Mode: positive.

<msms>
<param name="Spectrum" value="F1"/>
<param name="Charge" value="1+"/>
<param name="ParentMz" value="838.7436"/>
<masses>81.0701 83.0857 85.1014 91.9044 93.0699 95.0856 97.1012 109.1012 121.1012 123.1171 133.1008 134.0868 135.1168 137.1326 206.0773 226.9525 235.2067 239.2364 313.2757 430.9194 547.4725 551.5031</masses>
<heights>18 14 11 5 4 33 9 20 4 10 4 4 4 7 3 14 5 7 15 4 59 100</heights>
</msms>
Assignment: Fragments with one fitting formula: 137.1326 C10H17+, 123.1171 C9H15+, 109.1012 C8H13+, 97.1012 C7H13+, 95.0856 C7H11+, 85.1014 C6H13+, 83.0857 C6H11+, 81.0701 C6H9+. No confident formula. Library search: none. Eluted at 13.1 min.

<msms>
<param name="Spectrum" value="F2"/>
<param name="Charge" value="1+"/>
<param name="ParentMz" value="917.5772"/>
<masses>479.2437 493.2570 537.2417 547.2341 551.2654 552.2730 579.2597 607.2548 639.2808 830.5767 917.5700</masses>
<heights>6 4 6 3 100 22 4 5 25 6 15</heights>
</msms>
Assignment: Assigned ions: 639.2808 C36H39N4O7+, 607.2548 C35H35N4O6+, 579.2597 C34H35N4O5+, 551.2654 C33H35N4O4+. Ion formula probably C56H77N4O7+. Eluted at 13.1 min.
Ranked candidates for C56H76N4O7 [M+H]+: C=Cc1c(C)c2cc3nc(c4c5nc(cc6[nH]c(cc1[nH]2)c(C)c6CC)C(C)=C5C(=O)OC4(OC)C(=O)OC)C(CCC(=O)OCC=C(C)CCCC(C)CCCC(C)CCCC(C)C)C3C: 0.12; C=Cc1c2[nH]c(c1C)C=C1N=C(C(=C(O)C(=O)OC)C3=NC(=CC4=NC(=C2)C(C)=C4CC)C(C)=C3C(=O)OC)C(CCC(=O)OCC=C(C)CCCC(C)CCCC(C)CCCC(C)C)C1C: 0.06; other: 0.82

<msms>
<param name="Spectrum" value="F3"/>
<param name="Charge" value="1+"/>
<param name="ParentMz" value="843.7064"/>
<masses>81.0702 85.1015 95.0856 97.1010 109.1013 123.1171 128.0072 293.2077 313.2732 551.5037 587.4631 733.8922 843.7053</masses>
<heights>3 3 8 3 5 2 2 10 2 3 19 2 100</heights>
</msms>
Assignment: Fragment formulas: 587.4631 C35H64NaO5+, 293.2077 C16H30NaO3+, 109.1013 C8H13+, 95.0856 C7H11+. Ion formula probably C51H96NaO7+. Eluted at 13.1 min.

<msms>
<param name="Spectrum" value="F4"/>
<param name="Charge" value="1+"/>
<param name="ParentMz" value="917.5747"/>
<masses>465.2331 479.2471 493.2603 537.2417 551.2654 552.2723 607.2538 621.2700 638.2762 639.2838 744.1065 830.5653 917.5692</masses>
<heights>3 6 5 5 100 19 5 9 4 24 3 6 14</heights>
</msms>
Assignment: Assigned ions: 639.2838 C36H39N4O7+, 551.2654 C33H35N4O4+. Ion formula probably C56H77N4O7+. Eluted at 13.1 min.
Ranked candidates for C56H76N4O7 [M+H]+: C=Cc1c(C)c2cc3nc(c4c5nc(cc6[nH]c(cc1[nH]2)c(C)c6CC)C(C)=C5C(=O)OC4(OC)C(=O)OC)C(CCC(=O)OCC=C(C)CCCC(C)CCCC(C)CCCC(C)C)C3C: 0.11; C=Cc1c2[nH]c(c1C)C=C1N=C(C(=C(O)C(=O)OC)C3=NC(=CC4=NC(=C2)C(C)=C4CC)C(C)=C3C(=O)OC)C(CCC(=O)OCC=C(C)CCCC(C)CCCC(C)CCCC(C)C)C1C: 0.06; other: 0.83

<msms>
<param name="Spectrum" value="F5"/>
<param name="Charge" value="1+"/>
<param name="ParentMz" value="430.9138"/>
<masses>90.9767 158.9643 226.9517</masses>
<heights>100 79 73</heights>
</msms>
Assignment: Likely salt cluster ion: C6H6O12Na7+. Eluted at 13.1 min.

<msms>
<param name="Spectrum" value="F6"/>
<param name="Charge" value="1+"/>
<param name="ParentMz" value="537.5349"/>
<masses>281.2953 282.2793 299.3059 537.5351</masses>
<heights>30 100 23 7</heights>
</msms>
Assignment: Fragments: 299.3059 C18H39N2O+, 282.2793 C18H36NO+, 281.2953 C18H37N2+. Likely N-[2-(hexadecanoylamino)ethyl]hexadecanamide, CCCCCCCCCCCCCCCC(=O)NCCNC(=O)CCCCCCCCCCCCCCC or a close isomer (C34H68N2O2, [M+H]+). Likely class: Fatty Acyls. Eluted at 13.1 min.
Ranked candidates for C34H68N2O2 [M+H]+: N-[2-(hexadecanoylamino)ethyl]hexadecanamide, CCCCCCCCCCCCCCCC(=O)NCCNC(=O)CCCCCCCCCCCCCCC: 0.73; 2-hexyl-N-[2-(2-hexyldecanoylamino)ethyl]decanamide, CCCCCCCCC(CCCCCC)C(=O)NCCNC(=O)C(CCCCCC)CCCCCCCC: 0.04; other: 0.23

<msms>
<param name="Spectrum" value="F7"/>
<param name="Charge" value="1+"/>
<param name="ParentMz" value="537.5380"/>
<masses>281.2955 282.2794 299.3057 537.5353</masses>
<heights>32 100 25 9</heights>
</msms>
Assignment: Fragments: 299.3057 C18H39N2O+, 282.2794 C18H36NO+, 281.2955 C18H37N2+. Likely N-[2-(hexadecanoylamino)ethyl]hexadecanamide, CCCCCCCCCCCCCCCC(=O)NCCNC(=O)CCCCCCCCCCCCCCC or a close isomer (C34H68N2O2, [M+H]+). Likely class: Fatty Acyls. Eluted at 13.1 min.
Ranked candidates for C34H68N2O2 [M+H]+: N-[2-(hexadecanoylamino)ethyl]hexadecanamide, CCCCCCCCCCCCCCCC(=O)NCCNC(=O)CCCCCCCCCCCCCCC: 0.73; 2-hexyl-N-[2-(2-hexyldecanoylamino)ethyl]decanamide, CCCCCCCCC(CCCCCC)C(=O)NCCNC(=O)C(CCCCCC)CCCCCCCC: 0.04; other: 0.23

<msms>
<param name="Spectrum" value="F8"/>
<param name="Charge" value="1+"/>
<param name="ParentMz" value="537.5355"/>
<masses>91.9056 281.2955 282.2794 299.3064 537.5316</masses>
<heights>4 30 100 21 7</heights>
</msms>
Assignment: Fragments: 282.2794 C18H36NO+, 281.2955 C18H37N2+. Likely N-[2-(hexadecanoylamino)ethyl]hexadecanamide, CCCCCCCCCCCCCCCC(=O)NCCNC(=O)CCCCCCCCCCCCCCC or a close isomer (C34H68N2O2, [M+H]+). Likely class: Fatty Acyls. Eluted at 13.2 min.
Ranked candidates for C34H68N2O2 [M+H]+: N-[2-(hexadecanoylamino)ethyl]hexadecanamide, CCCCCCCCCCCCCCCC(=O)NCCNC(=O)CCCCCCCCCCCCCCC: 0.72; 2-hexyl-N-[2-(2-hexyldecanoylamino)ethyl]decanamide, CCCCCCCCC(CCCCCC)C(=O)NCCNC(=O)C(CCCCCC)CCCCCCCC: 0.04; other: 0.24

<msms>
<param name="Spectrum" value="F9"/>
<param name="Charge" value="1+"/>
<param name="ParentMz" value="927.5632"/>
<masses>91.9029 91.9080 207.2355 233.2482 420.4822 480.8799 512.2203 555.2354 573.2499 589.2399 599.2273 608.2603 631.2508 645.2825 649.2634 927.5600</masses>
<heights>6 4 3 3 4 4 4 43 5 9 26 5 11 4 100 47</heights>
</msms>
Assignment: Ion formula probably C55H76N4NaO7+. Another ion of the same compound would help confirm this. Eluted at 13.2 min.

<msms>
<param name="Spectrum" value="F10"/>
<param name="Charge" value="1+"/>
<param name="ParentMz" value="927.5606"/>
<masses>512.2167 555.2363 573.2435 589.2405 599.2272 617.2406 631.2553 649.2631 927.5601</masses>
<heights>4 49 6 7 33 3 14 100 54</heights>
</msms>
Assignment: Ion formula probably C55H76N4NaO7+. Another ion of the same compound would help confirm this. Eluted at 13.3 min.

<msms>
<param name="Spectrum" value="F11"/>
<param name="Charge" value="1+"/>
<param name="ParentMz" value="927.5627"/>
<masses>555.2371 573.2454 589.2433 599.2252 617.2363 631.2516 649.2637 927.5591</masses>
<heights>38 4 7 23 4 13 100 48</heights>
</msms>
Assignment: Ion formula probably C55H76N4NaO7+. Another ion of the same compound would help confirm this. Eluted at 13.3 min.

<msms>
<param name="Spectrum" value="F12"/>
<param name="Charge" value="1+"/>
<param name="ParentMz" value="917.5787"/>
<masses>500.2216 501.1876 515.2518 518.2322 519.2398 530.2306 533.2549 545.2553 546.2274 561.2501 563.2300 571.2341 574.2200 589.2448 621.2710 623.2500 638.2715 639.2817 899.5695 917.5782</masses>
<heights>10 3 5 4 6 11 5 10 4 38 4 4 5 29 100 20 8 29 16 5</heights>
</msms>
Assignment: Mass differences fit H2O to 899.5695. Assigned ions: 639.2817 C36H39N4O7+, 621.2710 C36H37N4O6+, 561.2501 C34H33N4O4+. Ion formula probably C56H77N4O7+. Eluted at 13.3 min.

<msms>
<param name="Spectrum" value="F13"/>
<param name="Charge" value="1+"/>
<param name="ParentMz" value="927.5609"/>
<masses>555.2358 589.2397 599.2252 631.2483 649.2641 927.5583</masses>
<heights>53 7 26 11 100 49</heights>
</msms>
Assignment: Ion formula probably C55H76N4NaO7+. Another ion of the same compound would help confirm this. Eluted at 13.3 min.

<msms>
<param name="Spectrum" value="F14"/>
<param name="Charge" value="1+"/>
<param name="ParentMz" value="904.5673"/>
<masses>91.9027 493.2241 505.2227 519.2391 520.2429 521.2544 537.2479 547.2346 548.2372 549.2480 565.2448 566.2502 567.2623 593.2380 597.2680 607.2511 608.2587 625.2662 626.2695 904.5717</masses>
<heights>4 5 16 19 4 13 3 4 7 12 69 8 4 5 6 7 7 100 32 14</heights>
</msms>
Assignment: C55H75N4O7+; most likely C55H74N4O7 as [M+H]+. No structure assigned. What was isolated is the M+1 isotope of that ion. Eluted at 13.4 min.

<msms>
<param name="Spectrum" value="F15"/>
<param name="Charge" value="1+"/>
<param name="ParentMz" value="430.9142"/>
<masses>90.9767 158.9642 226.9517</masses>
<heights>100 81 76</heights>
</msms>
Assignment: Likely salt cluster ion: C6H6O12Na7+. Eluted at 13.4 min.

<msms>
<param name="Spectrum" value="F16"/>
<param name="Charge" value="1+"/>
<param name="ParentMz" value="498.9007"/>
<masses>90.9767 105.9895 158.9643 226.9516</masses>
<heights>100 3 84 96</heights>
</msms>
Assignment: Likely salt cluster ion: C7H3O10F6Na6+. Eluted at 13.4 min.

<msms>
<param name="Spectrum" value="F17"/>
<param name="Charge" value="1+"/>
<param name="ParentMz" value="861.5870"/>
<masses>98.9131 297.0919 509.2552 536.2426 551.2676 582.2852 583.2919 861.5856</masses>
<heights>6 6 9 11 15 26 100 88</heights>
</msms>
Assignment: Assigned ions: 583.2919 C34H39N4O5+, 536.2426 C34H34NO5+, 509.2552 C31H33N4O3+, 297.0919 C21H13O2+. Tentatively CCc1c(C)c2[nH]c1=Cc1[nH]c3c(c1C)C(=O)C(C(=O)OC)C3=C1NC(=Cc3[nH]c(c(C)c3C)C=2)C(C)C1CCC(=O)OCC=C(C)CCCC(C)CCCC(C)CCCC(C)C or a related isomer (C54H76N4O5, [M+H]+). Eluted at 13.4 min.
Ranked candidates for C54H76N4O5 [M+H]+: CCc1c(C)c2[nH]c1=Cc1[nH]c3c(c1C)C(=O)C(C(=O)OC)C3=C1NC(=Cc3[nH]c(c(C)c3C)C=2)C(C)C1CCC(=O)OCC=C(C)CCCC(C)CCCC(C)CCCC(C)C: 0.38; C=CC1C2=NC(=C1C)C=C1N=C(C(CCC(=O)OCC=C(C)CCCC(C)CCCC(C)CCCC(C)C)C1C)C1C3N=C(C=C3C(=O)C1C(=O)OC)Cc1[nH]c(c(C)c1CC)C2: 0.13; C=Cc1c2[nH]c(c1C)C=C1NC(=C3c4[nH]c(c(C)c4C(=O)C3C(O)OC)C=c3[nH]c(cc3CC)=C2)C(CCC(=O)OCC=C(C)CCCC(C)CCCC(C)CCCC(C)C)C1C: 0.04; CCC1c2cc3cc4c([nH]3)c(c3nc(cc5[nH]c(cc(n2)C1C)c(C(C)=O)c5C)C(C)C3CCC(=O)OCC=C(C)CCCC(C)CCCC(C)CCCC(C)C)C(C(=O)OC)C4: 0.03; other: 0.42

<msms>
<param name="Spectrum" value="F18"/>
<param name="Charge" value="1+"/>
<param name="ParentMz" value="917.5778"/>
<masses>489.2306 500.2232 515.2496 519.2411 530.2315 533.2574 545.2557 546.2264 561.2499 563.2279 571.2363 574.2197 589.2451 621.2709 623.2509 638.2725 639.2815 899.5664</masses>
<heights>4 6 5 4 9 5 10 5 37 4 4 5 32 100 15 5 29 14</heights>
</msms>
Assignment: Mass differences fit H2O to 899.5664. Assigned ions: 639.2815 C36H39N4O7+, 621.2709 C36H37N4O6+, 589.2451 C35H33N4O5+, 561.2499 C34H33N4O4+. Ion formula probably C56H77N4O7+. Eluted at 13.5 min.

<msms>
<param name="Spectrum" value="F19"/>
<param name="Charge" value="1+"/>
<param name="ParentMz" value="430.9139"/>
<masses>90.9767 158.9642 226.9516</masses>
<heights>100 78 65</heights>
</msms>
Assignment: Likely salt cluster ion: C6H6O12Na7+. Eluted at 13.5 min.

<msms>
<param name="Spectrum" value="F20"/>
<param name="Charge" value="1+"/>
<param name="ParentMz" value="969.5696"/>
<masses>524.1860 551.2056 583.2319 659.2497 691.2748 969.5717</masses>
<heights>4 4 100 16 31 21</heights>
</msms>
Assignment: Ion formula probably C57H78N4NaO8+. Another ion of the same compound would help confirm this. Eluted at 13.5 min.

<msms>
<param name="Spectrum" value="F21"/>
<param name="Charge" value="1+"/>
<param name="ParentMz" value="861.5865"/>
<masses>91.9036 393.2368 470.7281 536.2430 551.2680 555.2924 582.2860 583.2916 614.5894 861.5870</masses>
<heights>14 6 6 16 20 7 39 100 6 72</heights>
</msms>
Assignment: Ion formula probably C54H77N4O5+. This scan alone may not settle the call. Eluted at 13.5 min.
Ranked candidates for C54H76N4O5 [M+H]+: CCc1c(C)c2[nH]c1=Cc1[nH]c3c(c1C)C(=O)C(C(=O)OC)C3=C1NC(=Cc3[nH]c(c(C)c3C)C=2)C(C)C1CCC(=O)OCC=C(C)CCCC(C)CCCC(C)CCCC(C)C: 0.24; C=CC1C2=NC(=C1C)C=C1N=C(C(CCC(=O)OCC=C(C)CCCC(C)CCCC(C)CCCC(C)C)C1C)C1C3N=C(C=C3C(=O)C1C(=O)OC)Cc1[nH]c(c(C)c1CC)C2: 0.08; C=Cc1c2[nH]c(c1C)C=C1NC(=C3c4[nH]c(c(C)c4C(=O)C3C(O)OC)C=c3[nH]c(cc3CC)=C2)C(CCC(=O)OCC=C(C)CCCC(C)CCCC(C)CCCC(C)C)C1C: 0.03; other: 0.65

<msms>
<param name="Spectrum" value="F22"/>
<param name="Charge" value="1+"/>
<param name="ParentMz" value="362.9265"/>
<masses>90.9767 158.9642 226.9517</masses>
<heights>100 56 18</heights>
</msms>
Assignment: Likely inorganic or metal-containing ion. Eluted at 13.6 min.

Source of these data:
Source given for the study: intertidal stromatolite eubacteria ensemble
Mass spectrometer: Q Exactive
Preparation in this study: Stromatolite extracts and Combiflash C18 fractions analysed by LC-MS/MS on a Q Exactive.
Setting: intertidal pool
Data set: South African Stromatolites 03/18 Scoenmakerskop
